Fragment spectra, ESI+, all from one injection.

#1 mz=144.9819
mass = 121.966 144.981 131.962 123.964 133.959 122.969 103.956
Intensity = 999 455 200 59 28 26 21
Reads as inorganic or metal-containing ion. tR 281 s.

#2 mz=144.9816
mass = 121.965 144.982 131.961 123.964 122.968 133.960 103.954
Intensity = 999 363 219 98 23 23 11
Reads as inorganic or metal-containing ion. tR 286 s.

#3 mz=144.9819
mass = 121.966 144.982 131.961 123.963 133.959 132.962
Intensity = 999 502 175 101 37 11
Reads as inorganic or metal-containing ion. tR 285 s.

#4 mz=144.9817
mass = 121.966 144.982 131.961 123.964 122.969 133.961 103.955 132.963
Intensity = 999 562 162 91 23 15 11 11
Reads as inorganic or metal-containing ion. tR 277 s.

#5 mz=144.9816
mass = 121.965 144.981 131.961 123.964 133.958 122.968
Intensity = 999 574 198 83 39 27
Reads as inorganic or metal-containing ion. tR 278 s.

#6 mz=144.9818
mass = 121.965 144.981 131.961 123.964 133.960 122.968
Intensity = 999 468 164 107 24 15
Reads as inorganic or metal-containing ion. tR 283 s.

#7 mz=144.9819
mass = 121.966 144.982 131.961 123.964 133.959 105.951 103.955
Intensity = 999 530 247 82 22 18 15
Reads as inorganic or metal-containing ion. tR 282 s.

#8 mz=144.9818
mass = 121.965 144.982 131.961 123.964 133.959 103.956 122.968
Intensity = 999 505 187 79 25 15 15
Reads as inorganic or metal-containing ion. tR 278 s.

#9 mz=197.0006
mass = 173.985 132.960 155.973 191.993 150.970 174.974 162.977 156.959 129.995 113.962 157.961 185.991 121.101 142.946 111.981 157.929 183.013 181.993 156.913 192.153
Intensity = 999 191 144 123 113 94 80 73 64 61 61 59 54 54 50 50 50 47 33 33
Reads as inorganic or metal-containing ion. A better scan would help confirm this. tR 285 s.

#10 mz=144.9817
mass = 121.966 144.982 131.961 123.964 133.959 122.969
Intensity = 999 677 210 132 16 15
Reads as inorganic or metal-containing ion. tR 279 s.

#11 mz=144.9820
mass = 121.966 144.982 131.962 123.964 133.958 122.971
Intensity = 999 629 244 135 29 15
Reads as inorganic or metal-containing ion. tR 280 s.

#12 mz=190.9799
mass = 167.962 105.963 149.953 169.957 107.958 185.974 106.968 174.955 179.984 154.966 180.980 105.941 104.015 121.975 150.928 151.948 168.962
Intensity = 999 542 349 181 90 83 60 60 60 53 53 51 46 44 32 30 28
Reads as inorganic or metal-containing ion. tR 274 s.

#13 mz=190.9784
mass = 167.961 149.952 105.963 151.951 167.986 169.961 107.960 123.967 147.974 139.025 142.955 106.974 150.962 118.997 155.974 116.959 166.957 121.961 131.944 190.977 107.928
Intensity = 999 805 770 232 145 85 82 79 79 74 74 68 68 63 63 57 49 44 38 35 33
Reads as inorganic or metal-containing ion. tR 275 s.

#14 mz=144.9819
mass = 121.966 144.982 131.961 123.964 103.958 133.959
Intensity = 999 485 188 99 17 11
Reads as inorganic or metal-containing ion. tR 284 s.

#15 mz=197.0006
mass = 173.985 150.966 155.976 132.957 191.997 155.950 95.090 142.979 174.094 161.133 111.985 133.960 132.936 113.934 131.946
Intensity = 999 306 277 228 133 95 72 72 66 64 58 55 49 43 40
Reads as inorganic or metal-containing ion. tR 280 s.

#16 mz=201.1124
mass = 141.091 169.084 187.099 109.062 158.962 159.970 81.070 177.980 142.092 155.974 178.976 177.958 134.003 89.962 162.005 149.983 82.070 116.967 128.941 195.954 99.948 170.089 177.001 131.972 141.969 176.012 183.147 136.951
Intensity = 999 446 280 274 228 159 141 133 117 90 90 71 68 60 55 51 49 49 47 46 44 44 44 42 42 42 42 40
C10H17O4+; most likely C10H16O4 as [M+H]+. No structure assigned. A better scan would help confirm this. tR 275 s.
Assigned peaks: 169.084: C9H13O3+ (CH4O lost); 141.091: C8H13O2+ (C2H4O2 lost); 81.070: C6H9+ (C4H8O4 lost)

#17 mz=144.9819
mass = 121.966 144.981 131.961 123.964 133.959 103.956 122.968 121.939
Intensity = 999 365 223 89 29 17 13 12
Reads as inorganic or metal-containing ion. tR 281 s.

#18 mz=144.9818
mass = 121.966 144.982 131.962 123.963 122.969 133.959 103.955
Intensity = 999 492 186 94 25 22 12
Reads as inorganic or metal-containing ion. tR 284 s.

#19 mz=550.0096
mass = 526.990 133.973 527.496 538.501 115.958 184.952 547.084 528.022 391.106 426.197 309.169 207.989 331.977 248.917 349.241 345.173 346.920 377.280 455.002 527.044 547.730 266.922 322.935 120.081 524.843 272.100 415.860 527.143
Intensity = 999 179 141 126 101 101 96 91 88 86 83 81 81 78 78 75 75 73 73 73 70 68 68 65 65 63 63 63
No annotation. tR 280 s.

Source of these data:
Organism: Citrus sinensis
MS platform: maXis 4G
Study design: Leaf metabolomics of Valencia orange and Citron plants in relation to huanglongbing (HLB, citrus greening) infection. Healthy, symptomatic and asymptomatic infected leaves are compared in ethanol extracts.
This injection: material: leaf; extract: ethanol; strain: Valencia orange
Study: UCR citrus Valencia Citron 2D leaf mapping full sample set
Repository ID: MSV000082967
